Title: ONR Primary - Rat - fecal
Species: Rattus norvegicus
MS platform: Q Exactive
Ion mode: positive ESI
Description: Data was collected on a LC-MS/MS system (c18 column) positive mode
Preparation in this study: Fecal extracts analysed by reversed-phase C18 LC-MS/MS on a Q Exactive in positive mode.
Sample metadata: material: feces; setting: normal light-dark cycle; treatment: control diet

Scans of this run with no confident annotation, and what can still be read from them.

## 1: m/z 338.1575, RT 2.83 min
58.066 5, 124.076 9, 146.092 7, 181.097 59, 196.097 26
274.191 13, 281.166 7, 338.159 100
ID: Ion formula probably C15H25NNaO6+. This ion alone may not settle the call.

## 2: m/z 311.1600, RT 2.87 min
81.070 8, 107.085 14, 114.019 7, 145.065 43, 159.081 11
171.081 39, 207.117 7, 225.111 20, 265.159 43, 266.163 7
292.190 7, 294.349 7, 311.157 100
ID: Small ions: 114.019 C4H4NO3+, 107.085 C8H11+, 81.070 C6H9+.

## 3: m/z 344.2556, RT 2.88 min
72.081 44 [C4H10N+], 86.097 100 [C5H12N+], 185.165 72 [C10H21N2O+ loss of C7H13NO3], 213.160 27 [C11H21N2O2+ loss of C6H13NO2], 245.187 3
ID: Tentatively Val-Leu-Ile, CCC(C)C(NC(=O)C(CC(C)C)NC(=O)C(N)C(C)C)C(=O)O or a related isomer (C17H33N3O4, [M+H]+). Likely class: Polypeptides.
Chance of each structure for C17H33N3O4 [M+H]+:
  Val-Ile-Ile, CCC(C)C(NC(=O)C(NC(=O)C(N)C(C)C)C(C)CC)C(=O)O: 0.06
  Val-Ile-Leu, CCC(C)C(NC(=O)C(N)C(C)C)C(=O)NC(CC(C)C)C(=O)O: 0.04
  Val-Leu-Ile, CCC(C)C(NC(=O)C(CC(C)C)NC(=O)C(N)C(C)C)C(=O)O: 0.03
  something else: 0.87

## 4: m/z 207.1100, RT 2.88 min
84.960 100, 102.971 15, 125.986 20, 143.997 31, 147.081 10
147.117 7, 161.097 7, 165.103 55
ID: Small ions: 165.103 C9H13N2O+, 147.117 C11H15+.

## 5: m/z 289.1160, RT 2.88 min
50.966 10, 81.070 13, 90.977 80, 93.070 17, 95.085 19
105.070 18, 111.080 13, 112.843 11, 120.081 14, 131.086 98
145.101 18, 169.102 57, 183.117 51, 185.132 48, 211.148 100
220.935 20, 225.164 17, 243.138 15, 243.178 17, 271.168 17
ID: The ion is C13H18N2NaO4+. This ion alone may not settle the call.

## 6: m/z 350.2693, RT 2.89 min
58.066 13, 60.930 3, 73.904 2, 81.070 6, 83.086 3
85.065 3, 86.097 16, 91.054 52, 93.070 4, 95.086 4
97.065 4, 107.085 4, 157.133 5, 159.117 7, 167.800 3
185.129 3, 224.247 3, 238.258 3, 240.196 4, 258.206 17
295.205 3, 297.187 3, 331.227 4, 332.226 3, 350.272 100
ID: Tentative formulas, best first: C21H36NO3+, score 0.73. If right, neutral C21H35NO3, [M+H]+. Under C21H36NO3+: assigned ions: 258.206 C14H28NO3+, 240.196 C14H26NO2+, 159.117 C12H15+, 107.085 C8H11+, 97.065 C6H9O+, 95.086 C7H11+, 93.070 C7H9+, 91.054 C7H7+, 86.097 C5H12N+, 85.065 C5H9O+, 83.086 C6H11+, 81.070 C6H9+, 58.066 C3H8N+.

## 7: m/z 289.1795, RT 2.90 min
79.055 11 [C6H7+], 90.977 74, 93.070 15 [C7H9+ loss of C11H16O3], 107.086 12 [C8H11+ loss of C10H14O3], 121.102 12 [C9H13+ loss of C9H12O3]
131.085 100 [C10H11+ loss of C8H14O3], 143.086 14 [C11H11+ loss of C7H14O3], 145.102 47 [C11H13+ loss of C7H12O3], 169.102 43 [C13H13+ loss of C5H12O3], 171.117 12 [C13H15+ loss of C5H10O3]
173.097 11 [C12H13O+ loss of C6H12O2], 175.078 11, 183.117 49 [C14H15+ loss of C4H10O3], 185.133 54 [C14H17+ loss of C4H8O3], 199.148 19 [C15H19+ loss of C3H6O3]
209.133 15 [C16H17+ loss of C2H8O3], 211.149 94 [C16H19+ loss of C2H6O3], 243.138 11 [C16H19O2+ loss of C2H6O], 271.170 17 [C18H23O2+ loss of H2O], 283.344 11
289.181 57 [C18H25O3+ (precursor)]
ID: Ion formula probably C18H25O3+.
Chance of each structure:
  Cc1ccc2c(c1CCC1CC(O)CC(=O)O1)CCCC2 as [M+H]+: 0.11
  Compactin diol lactone, CC1C=CC2=CCCC(O)C2C1CCC1CC(O)CC(=O)O1 as [M+H-H2O]+: 0.05
  COC(=O)C1c2ccccc2C2(C)CCCC(C)(CO)C12 as [M+H]+: 0.04
  something else: 0.80

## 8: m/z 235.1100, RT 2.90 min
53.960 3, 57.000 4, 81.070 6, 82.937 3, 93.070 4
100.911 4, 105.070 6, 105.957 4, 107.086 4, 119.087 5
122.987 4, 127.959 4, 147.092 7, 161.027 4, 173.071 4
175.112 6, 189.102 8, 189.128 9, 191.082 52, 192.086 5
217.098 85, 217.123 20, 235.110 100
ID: Small ions: 147.092 C9H11N2+, 105.070 C8H9+, 81.070 C6H9+.

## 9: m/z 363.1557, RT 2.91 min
91.055 10 [C7H7+], 124.076 4, 136.076 5 [C8H10NO+], 152.071 46 [C8H10NO2+], 166.087 42 [C9H12NO2+ loss of C9H11NO4]
167.090 4, 168.066 4, 194.081 100 [C10H12NO3+ loss of C8H11NO3], 195.085 5, 272.186 3
275.140 11 [C15H19N2O3+ loss of C3H4O3], 303.134 10 [C16H19N2O4+ loss of C2H4O2], 317.150 6 [C17H21N2O4+ loss of CH2O2], 345.144 11, 363.157 7 [C18H23N2O6+ (precursor)]
ID: Ion formula probably C18H23N2O6+.

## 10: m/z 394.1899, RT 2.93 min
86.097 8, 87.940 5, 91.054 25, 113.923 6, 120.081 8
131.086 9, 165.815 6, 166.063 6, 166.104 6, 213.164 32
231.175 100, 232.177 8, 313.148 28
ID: Tentative formulas, best first: C17H32NO7S+, score 0.15. Small ions: 131.086 C10H11+, 120.081 C8H10N+, 91.054 C7H7+, 86.097 C5H12N+. Often a marker: 91.054 (benzyl or tropylium); isomers are possible.

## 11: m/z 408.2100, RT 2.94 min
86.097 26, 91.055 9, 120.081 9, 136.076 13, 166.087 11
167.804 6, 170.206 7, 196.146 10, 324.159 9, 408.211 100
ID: Small ions: 166.087 C9H12NO2+, 136.076 C8H10NO+, 120.081 C8H10N+, 91.055 C7H7+, 86.097 C5H12N+. Often a marker: 136.076 (tyrosine immonium), 120.081 (phenylalanine immonium), 91.055 (benzyl or tropylium); isomers are possible.

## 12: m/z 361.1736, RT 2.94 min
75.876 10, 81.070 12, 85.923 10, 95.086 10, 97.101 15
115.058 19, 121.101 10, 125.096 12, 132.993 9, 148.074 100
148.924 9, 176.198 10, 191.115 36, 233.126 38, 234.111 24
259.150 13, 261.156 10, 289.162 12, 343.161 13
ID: Small ions: 125.096 C8H13O+, 121.101 C9H13+, 97.101 C7H13+, 95.086 C7H11+, 81.070 C6H9+.

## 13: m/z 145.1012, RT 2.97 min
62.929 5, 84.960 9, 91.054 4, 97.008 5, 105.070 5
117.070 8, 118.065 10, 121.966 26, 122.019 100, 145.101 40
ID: Ion formula probably C11H13+. May be an in-source fragment. Some main peaks are unassigned, so the spectrum may be mixed.

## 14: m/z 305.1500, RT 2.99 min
81.070 9 [C6H9+], 109.100 6 [C8H13+ loss of C8H8N2O4], 119.086 7 [C9H11+ loss of C7H10N2O4], 121.102 5 [C9H13+ loss of C7H8N2O4], 136.076 24 [C8H10NO+ loss of C8H11NO3]
164.071 100 [C9H10NO2+ loss of C7H11NO2], 180.102 65 [C10H14NO2+ loss of C6H7NO2], 181.104 6, 182.082 10 [C9H12NO3+ loss of C7H9NO], 259.206 10
287.199 10
ID: Ion formula probably C16H21N2O4+. This scan alone may not settle the call.

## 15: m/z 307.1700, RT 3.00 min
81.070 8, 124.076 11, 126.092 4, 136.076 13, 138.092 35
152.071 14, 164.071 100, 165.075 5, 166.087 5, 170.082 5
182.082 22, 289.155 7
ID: Small ions: 81.070 C6H9+.

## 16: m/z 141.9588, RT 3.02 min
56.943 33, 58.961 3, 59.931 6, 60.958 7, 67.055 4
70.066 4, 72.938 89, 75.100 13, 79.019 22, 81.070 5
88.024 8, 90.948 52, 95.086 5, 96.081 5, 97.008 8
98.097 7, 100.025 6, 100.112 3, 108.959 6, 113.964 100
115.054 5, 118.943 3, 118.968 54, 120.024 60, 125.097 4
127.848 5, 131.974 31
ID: Likely inorganic or metal-containing ion.

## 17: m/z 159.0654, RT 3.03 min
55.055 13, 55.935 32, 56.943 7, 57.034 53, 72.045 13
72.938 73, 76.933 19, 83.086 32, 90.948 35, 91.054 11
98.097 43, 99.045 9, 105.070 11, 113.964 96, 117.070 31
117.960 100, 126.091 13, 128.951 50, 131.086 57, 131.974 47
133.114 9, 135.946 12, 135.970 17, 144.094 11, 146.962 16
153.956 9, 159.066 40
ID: Ion formula probably C7H11O4+. This scan alone may not settle the call. Some main peaks are unassigned, so the spectrum may be mixed.

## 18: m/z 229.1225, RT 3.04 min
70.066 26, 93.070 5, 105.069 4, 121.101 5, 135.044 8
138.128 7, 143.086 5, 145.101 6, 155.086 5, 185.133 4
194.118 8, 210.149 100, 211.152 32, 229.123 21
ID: Small ions: 145.101 C11H13+, 143.086 C11H11+, 138.128 C9H16N+, 121.101 C9H13+, 93.070 C7H9+, 70.066 C4H8N+. Often a marker: 70.066 (proline immonium); isomers are possible.

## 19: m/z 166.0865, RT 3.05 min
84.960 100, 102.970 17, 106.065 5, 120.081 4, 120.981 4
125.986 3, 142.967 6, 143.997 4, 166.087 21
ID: The ion is C9H12NO2+. Some main peaks are unassigned, so the spectrum may be mixed.
